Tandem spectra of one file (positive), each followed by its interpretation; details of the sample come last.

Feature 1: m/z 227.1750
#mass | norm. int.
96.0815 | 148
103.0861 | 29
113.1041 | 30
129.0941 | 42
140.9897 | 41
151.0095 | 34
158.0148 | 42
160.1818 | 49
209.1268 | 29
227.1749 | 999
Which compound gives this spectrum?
Ion formula probably C12H23N2O2+. A better scan would help confirm this. Elutes at 2.1 min.

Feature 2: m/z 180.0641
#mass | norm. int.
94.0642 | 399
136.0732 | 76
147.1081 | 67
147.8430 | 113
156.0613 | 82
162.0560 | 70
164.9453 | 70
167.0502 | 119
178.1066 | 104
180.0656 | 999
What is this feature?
Neutral losses: CO2 to 136.0732, C3H2O3 to 94.0642. Small ions: 94.0642 C6H8N+. Elutes at 2.1 min.

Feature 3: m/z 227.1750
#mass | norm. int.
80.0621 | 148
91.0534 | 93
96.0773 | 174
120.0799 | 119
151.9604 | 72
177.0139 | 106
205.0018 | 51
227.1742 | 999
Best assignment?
Ion formula probably C12H23N2O2+. Elutes at 2.1 min.

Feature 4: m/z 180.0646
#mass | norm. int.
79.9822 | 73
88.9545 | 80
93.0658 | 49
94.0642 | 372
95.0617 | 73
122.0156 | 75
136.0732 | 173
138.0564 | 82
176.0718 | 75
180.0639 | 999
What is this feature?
The ion is C9H10NO3+. A better scan would help confirm this. Elutes at 2.1 min.

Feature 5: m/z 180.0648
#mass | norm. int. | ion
79.0537 | 70 | C6H7+
94.0644 | 481 | C6H8N+ (loss of C3H2O3)
105.0696 | 137 | C8H9+ (loss of CHNO3)
116.9851 | 55 | 
136.0738 | 152 | 
137.1286 | 79 | 
138.0571 | 99 | 
148.0745 | 53 | 
176.9864 | 79 | 
180.0633 | 999 | C9H10NO3+ (precursor)
Best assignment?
[M+H]+ of C9H9NO3; best candidate, uncertain: 4-Acetamidobenzoic acid, CC(=O)Nc1ccc(C(=O)O)cc1. Confidence 0.64. Elutes at 2.1 min.
Chance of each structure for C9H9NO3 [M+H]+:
4-Acetamidobenzoic acid, CC(=O)Nc1ccc(C(=O)O)cc1, p=0.64
3-acetamidobenzoic acid, CC(=O)Nc1cccc(C(=O)O)c1, p=0.05
(4-acetylphenyl)carbamic acid, CC(=O)c1ccc(NC(=O)O)cc1, p=0.03
something else, p=0.28

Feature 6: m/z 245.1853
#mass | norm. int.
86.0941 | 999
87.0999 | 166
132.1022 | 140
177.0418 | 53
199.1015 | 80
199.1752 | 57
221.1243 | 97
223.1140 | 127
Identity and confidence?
The ion is C12H25N2O3+. A better scan would help confirm this. Much of the strong signal is not assigned to this ion. Elutes at 2.1 min.

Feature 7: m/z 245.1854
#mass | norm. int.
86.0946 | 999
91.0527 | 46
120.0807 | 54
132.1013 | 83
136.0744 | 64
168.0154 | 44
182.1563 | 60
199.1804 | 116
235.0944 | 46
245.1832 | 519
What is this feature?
Neutral losses: CH2O2 to 199.1804. Elutes at 2.2 min.

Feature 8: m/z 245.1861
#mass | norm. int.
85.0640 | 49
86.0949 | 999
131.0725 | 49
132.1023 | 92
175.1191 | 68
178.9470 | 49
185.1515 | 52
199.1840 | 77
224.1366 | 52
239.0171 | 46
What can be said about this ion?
Likely formula C12H24N2O3 ([M+H]+, ion C12H25N2O3+). Much of the strong signal is not assigned to this ion. Elutes at 2.2 min.

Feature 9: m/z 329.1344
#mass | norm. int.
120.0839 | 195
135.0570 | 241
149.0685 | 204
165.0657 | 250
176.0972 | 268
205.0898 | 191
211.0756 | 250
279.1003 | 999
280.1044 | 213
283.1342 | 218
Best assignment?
The ion is C14H21N2O7+. A better scan would help confirm this. Elutes at 2.2 min.

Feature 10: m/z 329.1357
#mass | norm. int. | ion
126.0549 | 83 | 
196.0857 | 84 | C12H13NaO+•
233.0887 | 106 | 
235.1025 | 82 | 
279.0976 | 770 | 
280.1015 | 165 | 
293.1182 | 76 | 
299.1255 | 112 | C16H20NaO4+ (loss of CH2O)
311.1272 | 99 | 
329.1366 | 999 | C17H22NaO5+ (precursor)
Best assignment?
Ion formula probably C17H22NaO5+. Confidence 0.55. Elutes at 2.2 min.

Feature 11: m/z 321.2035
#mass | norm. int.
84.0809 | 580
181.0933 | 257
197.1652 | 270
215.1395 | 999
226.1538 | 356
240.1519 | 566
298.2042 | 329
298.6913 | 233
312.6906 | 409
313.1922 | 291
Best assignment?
Small ions: 84.0809 C5H10N+. Elutes at 2.3 min.

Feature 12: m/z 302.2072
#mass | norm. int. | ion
84.0807 | 243 | C5H10N+
86.0954 | 295 | C5H12N+
136.0728 | 197 | 
143.1169 | 281 | C7H15N2O+
147.1113 | 267 | C6H15N2O2+
157.1328 | 904 | C8H17N2O+
185.1267 | 999 | C9H17N2O2+
186.1285 | 278 | 
276.1566 | 200 | 
300.1314 | 200 | 
Identity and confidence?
Likely formula C14H27N3O4 ([M+H]+, ion C14H28N3O4+). A better scan would help confirm this. Confidence 0.93. Elutes at 2.3 min.
Chance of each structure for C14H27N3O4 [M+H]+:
Ala-Leu-Val, CC(C)CC(NC(=O)C(C)N)C(=O)NC(C(=O)O)C(C)C, p=0.16
Ala-Ile-Val, CCC(C)C(NC(=O)C(C)N)C(=O)NC(C(=O)O)C(C)C, p=0.08
Ala-Val-Leu, CC(C)CC(NC(=O)C(NC(=O)C(C)N)C(C)C)C(=O)O, p=0.03
something else, p=0.73

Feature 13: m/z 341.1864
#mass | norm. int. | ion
120.0767 | 95 | 
130.0677 | 109 | 
144.0800 | 875 | C10H10N+
156.0784 | 91 | 
167.0755 | 95 | 
180.1006 | 89 | C10H14NO2+
193.1075 | 85 | 
198.1101 | 161 | 
210.1151 | 233 | C14H14N2+•
341.1863 | 999 | C20H25N2O3+ (precursor)
What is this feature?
[M+H]+ of C20H24N2O3; best candidate, uncertain: Yohimbic Acid, O=C(O)C1C(O)CCC2CN3CCc4c([nH]c5ccccc45)C3CC21. Confidence 0.56. Elutes at 2.3 min.
Chance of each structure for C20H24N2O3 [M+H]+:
Yohimbic Acid, O=C(O)C1C(O)CCC2CN3CCc4c([nH]c5ccccc45)C3CC21, p=0.56
O=C(O)C1CCCC2CN3CCc4c([nH]c5ccccc45)C3C(O)C21, p=0.04
something else, p=0.40

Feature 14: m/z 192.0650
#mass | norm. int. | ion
110.8857 | 17 | 
118.0752 | 17 | 
128.0489 | 121 | C9H6N+ (loss of CH2O2 + H2O)
129.0438 | 18 | 
132.0404 | 37 | 
146.0601 | 999 | C9H8NO+ (loss of CH2O2)
147.0627 | 52 | 
174.0564 | 206 | 
175.0580 | 37 | 
192.0631 | 65 | C10H10NO3+ (precursor)
Which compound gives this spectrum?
[M+H]+ of C10H9NO3; best candidate, uncertain: (2-oxo-2,3-dihydro-1H-indol-3-yl)acetic acid, O=C(O)CC1C(O)=Nc2ccccc21. A better scan would help confirm this. Confidence 0.57. Elutes at 2.3 min.
Chance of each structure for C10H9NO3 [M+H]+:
(2-oxo-2,3-dihydro-1H-indol-3-yl)acetic acid, O=C(O)CC1C(O)=Nc2ccccc21, p=0.57
5-hydroxyindole-3-acetic acid, O=C(O)Cc1c[nH]c2ccc(O)cc12, p=0.04
something else, p=0.39

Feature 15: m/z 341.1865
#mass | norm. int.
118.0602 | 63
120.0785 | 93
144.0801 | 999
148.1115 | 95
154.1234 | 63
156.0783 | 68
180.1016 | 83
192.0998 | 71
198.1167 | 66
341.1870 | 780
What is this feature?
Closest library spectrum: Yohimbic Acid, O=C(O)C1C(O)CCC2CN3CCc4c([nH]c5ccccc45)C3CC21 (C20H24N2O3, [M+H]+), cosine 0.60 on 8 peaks; too weak to name it. Small ions: 148.1115 C10H14N+, 144.0801 C10H10N+. Elutes at 2.3 min.

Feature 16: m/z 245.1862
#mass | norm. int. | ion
86.0958 | 999 | C5H12N+
87.0986 | 25 | 
132.0999 | 53 | 
142.0359 | 28 | 
166.0867 | 21 | 
199.1801 | 130 | C11H23N2O+ (loss of CH2O2)
226.8168 | 20 | 
227.0868 | 23 | 
239.1551 | 20 | 
245.1860 | 856 | C12H25N2O3+ (precursor)
What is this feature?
Likely formula C12H24N2O3 ([M+H]+, ion C12H25N2O3+). A better scan would help confirm this. Confidence 0.86. Elutes at 2.3 min.
Chance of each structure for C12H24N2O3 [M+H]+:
Leucylleucine, CC(C)CC(N)C(=O)NC(CC(C)C)C(=O)O, p=0.13
H-Leu-Ile-OH, CCC(C)C(NC(=O)C(N)CC(C)C)C(=O)O, p=0.06
H-Ile-Leu-OH, CCC(C)C(N)C(=O)NC(CC(C)C)C(=O)O, p=0.03
something else, p=0.78

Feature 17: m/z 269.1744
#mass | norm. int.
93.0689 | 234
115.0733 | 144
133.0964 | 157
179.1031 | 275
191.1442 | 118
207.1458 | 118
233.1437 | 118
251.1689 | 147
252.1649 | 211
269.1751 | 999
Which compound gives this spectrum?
Ion formula probably C15H25O4+. Much of the strong signal is not assigned to this ion. Elutes at 2.3 min.

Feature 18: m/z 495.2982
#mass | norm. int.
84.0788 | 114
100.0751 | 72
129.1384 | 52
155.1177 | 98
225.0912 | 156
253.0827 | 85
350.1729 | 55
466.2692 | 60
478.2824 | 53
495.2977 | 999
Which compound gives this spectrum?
Small ions: 155.1177 C8H15N2O+, 129.1384 C7H17N2+. Elutes at 2.4 min.

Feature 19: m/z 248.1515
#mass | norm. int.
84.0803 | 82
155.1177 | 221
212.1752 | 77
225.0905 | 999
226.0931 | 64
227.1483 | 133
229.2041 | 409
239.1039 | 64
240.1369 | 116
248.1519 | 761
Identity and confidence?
Small ions: 155.1177 C8H15N2O+, 84.0803 C5H10N+. Elutes at 2.4 min.

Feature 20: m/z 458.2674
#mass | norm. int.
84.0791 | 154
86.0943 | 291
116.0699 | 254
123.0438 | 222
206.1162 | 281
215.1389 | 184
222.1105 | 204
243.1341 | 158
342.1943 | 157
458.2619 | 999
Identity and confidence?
Small ions: 123.0438 C7H7O2+, 116.0699 C5H10NO2+. Elutes at 2.4 min.

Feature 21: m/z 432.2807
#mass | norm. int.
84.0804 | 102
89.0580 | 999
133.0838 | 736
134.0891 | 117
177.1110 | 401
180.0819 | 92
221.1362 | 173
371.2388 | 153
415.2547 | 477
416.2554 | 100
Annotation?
The ion is C18H42NO10+. This ion alone may not settle the call. Much of the strong signal is not assigned to this ion. Elutes at 2.4 min.

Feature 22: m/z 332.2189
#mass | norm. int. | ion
84.0799 | 62 | C5H10N+
86.0953 | 557 | C5H12N+
105.0691 | 91 | C8H9+
110.0753 | 140 | 
173.1281 | 999 | C8H17N2O2+
174.1268 | 95 | C12H16N+
197.1113 | 64 | 
201.1011 | 75 | C12H13N2O+
201.1277 | 162 | 
215.1304 | 212 | C14H17NO+•
Which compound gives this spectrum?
Ion formula probably C15H30N3O5+. A better scan would help confirm this. Confidence 0.89. Elutes at 2.5 min.
Chance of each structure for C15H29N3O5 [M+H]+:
Thr-Val-Leu, CC(C)CC(NC(=O)C(NC(=O)C(N)C(C)O)C(C)C)C(=O)O, p=0.08
Ser-Ile-Ile, CCC(C)C(NC(=O)C(NC(=O)C(N)CO)C(C)CC)C(=O)O, p=0.04
something else, p=0.88

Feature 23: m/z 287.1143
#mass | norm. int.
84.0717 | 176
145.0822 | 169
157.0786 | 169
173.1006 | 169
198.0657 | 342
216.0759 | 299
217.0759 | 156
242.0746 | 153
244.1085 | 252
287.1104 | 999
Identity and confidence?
Neutral losses: HNCO to 244.1085. Elutes at 2.5 min.

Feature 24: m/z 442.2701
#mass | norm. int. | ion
107.0478 | 54 | C7H7O+
205.1329 | 61 | C12H17N2O+
206.1170 | 250 | C12H16NO2+
207.1177 | 32 | 
276.2063 | 77 | C16H26N3O+
277.1900 | 30 | C16H25N2O2+
294.2170 | 57 | C16H28N3O2+
425.2449 | 90 | 
426.2530 | 25 | 
442.2701 | 999 | C25H36N3O4+ (precursor)
What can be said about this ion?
Likely formula C25H35N3O4 ([M+H]+, ion C25H36N3O4+). Confidence 0.87. Elutes at 2.5 min.
Chance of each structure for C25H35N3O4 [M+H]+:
NCCCCN(CCCNC(=O)CCc1ccc(O)cc1)C(=O)CCc1ccc(O)cc1 (in silico), p=0.11
O=C(CCc1ccc(O)cc1)NCCCCNCCCNC(=O)CCc1ccc(O)cc1 (in silico), p=0.05
something else, p=0.84

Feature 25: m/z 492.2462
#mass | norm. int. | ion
84.0792 | 256 | 
86.0946 | 561 | 
129.1004 | 323 | 
159.1113 | 212 | C7H15N2O2+
171.0790 | 173 | C12H11O+
173.1266 | 999 | 
188.0712 | 180 | 
201.1220 | 211 | C9H17N2O3+
306.1430 | 340 | C15H20N3O4+
485.7827 | 132 | 
Which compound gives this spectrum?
Likely formula C23H33N5O7 ([M+H]+, ion C23H34N5O7+). A better scan would help confirm this. Confidence 0.93. Elutes at 2.5 min.
Chance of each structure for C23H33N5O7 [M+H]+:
CC(C)C(NC(=O)C(N)CO)C(=O)NC(C(=O)NC(Cc1c[nH]c2ccccc12)C(=O)O)C(C)O (in silico), p=0.16
something else, p=0.84

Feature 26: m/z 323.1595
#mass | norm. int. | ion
96.0808 | 83 | C6H10N+
120.0790 | 44 | 
124.0739 | 350 | 
125.0764 | 45 | 
136.0746 | 743 | C8H10NO+
137.0754 | 43 | 
164.0697 | 999 | C9H10NO2+
165.0734 | 112 | 
182.0803 | 576 | C9H12NO3+
183.0846 | 76 | 
What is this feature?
Ion formula probably C16H23N2O5+. Confidence 0.51. Elutes at 2.5 min.

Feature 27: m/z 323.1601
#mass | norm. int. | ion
96.0796 | 28 | 
124.0742 | 306 | C7H10NO+
125.0797 | 39 | 
136.0747 | 234 | C8H10NO+
138.0925 | 25 | 
164.0705 | 671 | C9H10NO2+
165.0723 | 124 | 
182.0807 | 999 | C9H12NO3+
183.0834 | 152 | 
308.1449 | 29 | 
What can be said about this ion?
Ion formula probably C16H23N2O5+. Confidence 0.51. Elutes at 2.5 min.

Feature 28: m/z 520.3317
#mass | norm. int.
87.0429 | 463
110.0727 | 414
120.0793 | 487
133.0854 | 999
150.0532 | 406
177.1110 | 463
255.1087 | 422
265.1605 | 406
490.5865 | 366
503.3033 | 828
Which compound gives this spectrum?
Ion formula probably C22H50NO12+. A better scan would help confirm this. Elutes at 2.6 min.

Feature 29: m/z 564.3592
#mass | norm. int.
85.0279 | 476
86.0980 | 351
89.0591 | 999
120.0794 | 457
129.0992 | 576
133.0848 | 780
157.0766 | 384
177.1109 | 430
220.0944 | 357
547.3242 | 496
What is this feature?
Ion formula probably C24H54NO13+. Elutes at 2.6 min.

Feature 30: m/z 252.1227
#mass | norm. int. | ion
119.0470 | 47 | 
120.0525 | 34 | 
136.0745 | 988 | C8H10NO+
137.0766 | 104 | 
178.0856 | 999 | C10H12NO2+ (loss of C3H6O2)
179.0896 | 121 | 
180.0923 | 43 | 
193.0876 | 117 | 
206.0793 | 93 | C11H12NO3+ (loss of C2H6O)
210.1122 | 361 | C11H16NO3+ (loss of C2H2O)
What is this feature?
Likely formula C13H17NO4 ([M+H]+, ion C13H18NO4+). A better scan would help confirm this. Confidence 0.85. Elutes at 2.6 min.
Chance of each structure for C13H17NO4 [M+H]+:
Tyr-C4:0, CCCC(=O)NC(Cc1ccc(O)cc1)C(=O)O, p=0.20
CC(C)C(=O)NC(Cc1ccc(O)cc1)C(=O)O, p=0.06
something else, p=0.74

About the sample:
Organism: Homo sapiens
MS platform: maXis
Run details: extract: methanol-water (1:1); method: reverse phase C18, ESI positive, maXis II; material: feces; clinical group: healthy
Study: twin study
Tags: fecal, NAFLD, twins
